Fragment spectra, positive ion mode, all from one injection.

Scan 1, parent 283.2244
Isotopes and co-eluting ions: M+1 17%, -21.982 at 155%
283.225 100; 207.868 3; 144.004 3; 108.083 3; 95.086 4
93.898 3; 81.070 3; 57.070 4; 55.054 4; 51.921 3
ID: Ion formula C15H32NaO3+; adduct and structure open. Another ion of the same compound would help confirm this. RT 7.9 min. Collision energy 35.

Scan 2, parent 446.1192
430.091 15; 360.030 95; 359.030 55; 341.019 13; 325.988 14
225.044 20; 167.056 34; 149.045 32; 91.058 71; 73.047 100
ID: Reads as siloxane background ion. Estimated probability 0.95. RT 7.9 min. Collision energy 35.

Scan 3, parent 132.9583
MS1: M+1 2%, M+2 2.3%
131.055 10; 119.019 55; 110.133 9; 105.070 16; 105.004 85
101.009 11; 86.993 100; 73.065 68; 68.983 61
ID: No confident match or formula. RT 7.9 min. Collision energy 35.

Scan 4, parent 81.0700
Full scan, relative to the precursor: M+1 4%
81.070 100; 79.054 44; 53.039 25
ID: Losses from the precursor: C2H4 to 53.039. Ion formula C6H9+; adduct and structure open. Possibly formed in the source. RT 7.9 min. Collision energy 35.

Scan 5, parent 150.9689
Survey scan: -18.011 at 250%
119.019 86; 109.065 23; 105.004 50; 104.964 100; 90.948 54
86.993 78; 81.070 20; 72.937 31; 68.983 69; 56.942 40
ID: Probably not a sample metabolite as such: iron adduct ion, FeC2H7O4+. Estimated probability 0.97. RT 7.9 min. Collision energy 35.

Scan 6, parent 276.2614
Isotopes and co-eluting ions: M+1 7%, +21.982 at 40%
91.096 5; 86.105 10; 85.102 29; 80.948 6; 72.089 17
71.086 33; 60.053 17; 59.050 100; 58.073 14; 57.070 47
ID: Likely formula C16H34O3 ([M+H]+, ion C16H35O3+). What was isolated is the M+1 isotope of that ion. Estimated probability 0.92. RT 7.9 min. Collision energy 35.

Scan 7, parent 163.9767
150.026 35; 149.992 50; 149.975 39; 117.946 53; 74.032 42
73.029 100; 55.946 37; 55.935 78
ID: Probably not a sample metabolite as such: iron adduct ion, FeC4H7NONa+. Estimated probability 0.70. RT 7.9 min. Collision energy 35.

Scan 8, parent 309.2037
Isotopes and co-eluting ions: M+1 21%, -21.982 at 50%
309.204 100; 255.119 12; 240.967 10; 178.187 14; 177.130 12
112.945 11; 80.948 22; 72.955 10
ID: Ion formula C16H30NaO4+; adduct and structure open. Another ion of the same compound would help confirm this. RT 7.9 min. Collision energy 35.

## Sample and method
Source: Vibrio cholerae
Instrument: Thermo Fusion Orbitrap
Study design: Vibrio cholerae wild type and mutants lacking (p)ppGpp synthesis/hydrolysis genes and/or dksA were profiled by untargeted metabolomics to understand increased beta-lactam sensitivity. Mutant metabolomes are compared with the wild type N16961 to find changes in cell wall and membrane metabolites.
Strain: N16961 background
Material: bacterial cells
Method: rp pos
Sample: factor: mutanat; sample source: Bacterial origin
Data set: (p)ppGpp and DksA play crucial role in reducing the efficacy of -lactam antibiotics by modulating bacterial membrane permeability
